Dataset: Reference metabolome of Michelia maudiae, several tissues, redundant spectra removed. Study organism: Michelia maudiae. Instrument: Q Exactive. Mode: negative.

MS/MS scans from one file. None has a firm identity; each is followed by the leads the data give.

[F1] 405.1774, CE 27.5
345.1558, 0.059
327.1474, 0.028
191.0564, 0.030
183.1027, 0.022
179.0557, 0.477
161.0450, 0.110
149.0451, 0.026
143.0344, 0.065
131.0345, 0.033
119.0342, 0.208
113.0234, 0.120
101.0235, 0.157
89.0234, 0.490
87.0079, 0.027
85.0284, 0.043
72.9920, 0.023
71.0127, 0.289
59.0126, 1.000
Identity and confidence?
Ranked ion formulas (unconfirmed): C19H25N4O6- (78% of fragment height).

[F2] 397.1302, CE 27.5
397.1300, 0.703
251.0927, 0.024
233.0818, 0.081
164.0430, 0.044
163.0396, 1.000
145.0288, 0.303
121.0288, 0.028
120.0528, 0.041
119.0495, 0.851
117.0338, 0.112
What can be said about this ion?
Ion C22H21O7-, likely [M-H]- of C22H22O7; structure open.
Chance of each structure for C22H22O7 [M-H]-: O=C(C=Cc1ccc(O)cc1)OC1CC(=O)OC(C(O)C(O)c2ccccc2)C1 (in silico) (0.09); O=C(C=Cc1ccc(O)cc1)OCC(CO)COC(=O)C=Cc1ccc(O)cc1 (in silico) (0.03); none of these (0.88)
Fragment ions: 117.0338: C8H5O-; 119.0495: C8H7O-; 145.0288: C9H5O2-; 163.0396: C9H7O3-; 233.0818: C13H13O4- (loss of C9H8O3); 397.1300: C22H21O7- (precursor)

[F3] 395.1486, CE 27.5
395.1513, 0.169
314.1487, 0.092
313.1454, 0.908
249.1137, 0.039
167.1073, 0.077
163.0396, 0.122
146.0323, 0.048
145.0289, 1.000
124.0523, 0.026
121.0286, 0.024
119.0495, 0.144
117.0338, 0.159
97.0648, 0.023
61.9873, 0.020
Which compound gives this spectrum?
Ion C23H23O6-, likely [M-H]- of C23H24O6; structure open. Class: Cinnamic acids and derivatives.
Fragment ions: 117.0338: C8H5O-; 119.0495: C8H7O-; 145.0289: C9H5O2-; 163.0396: C9H7O3-; 167.1073: C10H15O2-; 313.1454: C19H21O4- (loss of C4H2O2); 395.1513: C23H23O6- (precursor)

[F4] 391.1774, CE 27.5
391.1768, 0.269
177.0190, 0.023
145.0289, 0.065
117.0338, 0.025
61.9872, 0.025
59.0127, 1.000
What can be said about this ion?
Ranked ion formulas (unconfirmed): C22H23N4O3- (83% of fragment height).

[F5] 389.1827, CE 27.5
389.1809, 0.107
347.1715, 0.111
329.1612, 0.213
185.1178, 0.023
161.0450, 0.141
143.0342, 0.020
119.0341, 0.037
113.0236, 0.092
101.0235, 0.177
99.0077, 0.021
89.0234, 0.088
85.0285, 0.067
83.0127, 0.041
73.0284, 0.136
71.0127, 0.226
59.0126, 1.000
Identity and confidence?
Ranked ion formulas (unconfirmed): C19H25N4O5- (83% of fragment height). Losses from the precursor: C2H2O to 347.1715, C2H4O2 to 329.1612.

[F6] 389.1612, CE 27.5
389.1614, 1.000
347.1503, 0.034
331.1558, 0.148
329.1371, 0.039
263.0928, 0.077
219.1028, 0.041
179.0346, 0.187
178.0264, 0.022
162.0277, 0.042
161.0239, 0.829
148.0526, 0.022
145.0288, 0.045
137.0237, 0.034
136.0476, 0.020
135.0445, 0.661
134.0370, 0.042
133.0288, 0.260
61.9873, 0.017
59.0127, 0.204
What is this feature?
Ion C21H25O7-, likely [M-H]- of C21H26O7; structure open. Class: Cinnamic acids and derivatives.
Fragment ions: 133.0288: C8H5O2-; 135.0445: C8H7O2-; 137.0237: C7H5O3-; 145.0288: C9H5O2-; 161.0239: C9H5O3-; 179.0346: C9H7O4-; 219.1028: C13H15O3- (loss of C8H10O4); 263.0928: C14H15O5- (loss of C7H10O2); 331.1558: C19H23O5- (loss of C2H2O2); 347.1503: C19H23O6- (loss of C2H2O); 389.1614: C21H25O7- (precursor)

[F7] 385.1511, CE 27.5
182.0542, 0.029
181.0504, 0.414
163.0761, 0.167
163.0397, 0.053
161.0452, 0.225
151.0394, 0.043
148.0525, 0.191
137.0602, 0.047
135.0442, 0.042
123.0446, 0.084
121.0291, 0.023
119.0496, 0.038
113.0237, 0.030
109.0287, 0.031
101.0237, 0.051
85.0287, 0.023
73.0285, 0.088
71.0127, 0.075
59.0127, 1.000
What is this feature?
The ion is C18H25O9-.

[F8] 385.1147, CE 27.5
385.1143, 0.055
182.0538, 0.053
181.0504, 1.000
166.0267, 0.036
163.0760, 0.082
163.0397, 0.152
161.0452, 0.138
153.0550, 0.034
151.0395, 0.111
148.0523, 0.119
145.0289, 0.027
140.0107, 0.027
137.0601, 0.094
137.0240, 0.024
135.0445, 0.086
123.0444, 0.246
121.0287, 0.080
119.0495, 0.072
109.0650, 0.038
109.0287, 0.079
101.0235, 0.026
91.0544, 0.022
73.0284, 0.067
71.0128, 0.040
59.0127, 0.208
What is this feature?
Ion formula probably C17H21O10-.
Fragment ions: 109.0287: C6H5O2-; 119.0495: C8H7O-; 121.0287: C7H5O2-; 123.0444: C7H7O2-; 135.0445: C8H7O2-; 137.0601: C8H9O2-; 148.0523: C9H8O2-•; 151.0395: C8H7O3-; 161.0452: C6H9O5-; 163.0397: C9H7O3-; 163.0760: C10H11O2-; 181.0504: C9H9O4-; 385.1143: C17H21O10- (precursor)

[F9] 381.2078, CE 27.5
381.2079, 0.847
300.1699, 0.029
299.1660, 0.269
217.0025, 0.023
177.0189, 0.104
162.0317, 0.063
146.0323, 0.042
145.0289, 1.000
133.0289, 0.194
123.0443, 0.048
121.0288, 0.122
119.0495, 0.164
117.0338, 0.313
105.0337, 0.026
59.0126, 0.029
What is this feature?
Ion C24H29O4-, likely [M-H]- of C24H30O4; structure open.
Fragment ions: 117.0338: C8H5O-; 119.0495: C8H7O-; 121.0288: C7H5O2-; 123.0443: C7H7O2-; 133.0289: C8H5O2-; 145.0289: C9H5O2-; 177.0189: C9H5O4-; 299.1660: C19H23O3- (loss of C5H6O); 381.2079: C24H29O4- (precursor)

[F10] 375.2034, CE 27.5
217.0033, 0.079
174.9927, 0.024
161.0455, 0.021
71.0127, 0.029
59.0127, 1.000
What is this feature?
Ranked ion formulas (unconfirmed): C19H27N4O4- (66% of fragment height).

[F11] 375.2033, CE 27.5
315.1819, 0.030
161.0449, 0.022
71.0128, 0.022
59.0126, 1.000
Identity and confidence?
Ranked ion formulas (unconfirmed): C19H27N4O4- (94% of fragment height). Top candidate: [M-H]- of C19H28N4O4.

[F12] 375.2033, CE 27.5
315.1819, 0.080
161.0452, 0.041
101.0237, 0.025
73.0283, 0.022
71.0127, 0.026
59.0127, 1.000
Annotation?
Ranked ion formulas (unconfirmed): C19H27N4O4- (82% of fragment height).

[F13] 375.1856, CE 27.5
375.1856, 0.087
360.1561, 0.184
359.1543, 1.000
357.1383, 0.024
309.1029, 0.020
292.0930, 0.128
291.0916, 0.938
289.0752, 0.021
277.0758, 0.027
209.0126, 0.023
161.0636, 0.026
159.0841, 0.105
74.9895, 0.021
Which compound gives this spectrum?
Ranked ion formulas (unconfirmed): C19H27N4O2S- (64% of fragment height).

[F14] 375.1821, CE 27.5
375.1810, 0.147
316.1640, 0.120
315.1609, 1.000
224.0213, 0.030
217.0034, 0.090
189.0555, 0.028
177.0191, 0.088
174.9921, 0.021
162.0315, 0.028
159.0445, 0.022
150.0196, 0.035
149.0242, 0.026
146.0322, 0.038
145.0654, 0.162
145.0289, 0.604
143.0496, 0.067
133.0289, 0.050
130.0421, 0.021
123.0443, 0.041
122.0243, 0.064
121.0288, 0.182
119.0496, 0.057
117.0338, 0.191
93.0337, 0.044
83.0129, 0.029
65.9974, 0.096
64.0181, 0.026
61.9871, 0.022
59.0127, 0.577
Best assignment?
Ion formula probably C21H27O6-.
Fragment ions: 117.0338: C8H5O-; 119.0496: C8H7O-; 121.0288: C7H5O2-; 133.0289: C8H5O2-; 143.0496: C10H7O-; 145.0289: C9H5O2-; 145.0654: C10H9O-; 177.0191: C9H5O4- (loss of C12H22O2); 315.1609: C19H23O4- (loss of C2H4O2); 375.1810: C21H27O6- (precursor)

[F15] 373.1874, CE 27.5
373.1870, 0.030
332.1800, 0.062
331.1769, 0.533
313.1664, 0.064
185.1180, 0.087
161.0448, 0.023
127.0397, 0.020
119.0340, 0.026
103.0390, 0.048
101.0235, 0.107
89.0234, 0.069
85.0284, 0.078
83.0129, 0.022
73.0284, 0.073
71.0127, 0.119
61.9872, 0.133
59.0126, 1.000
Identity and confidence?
Ranked ion formulas (unconfirmed): C19H25N4O4- (85% of fragment height). Losses from the precursor: C2H2O to 331.1769.
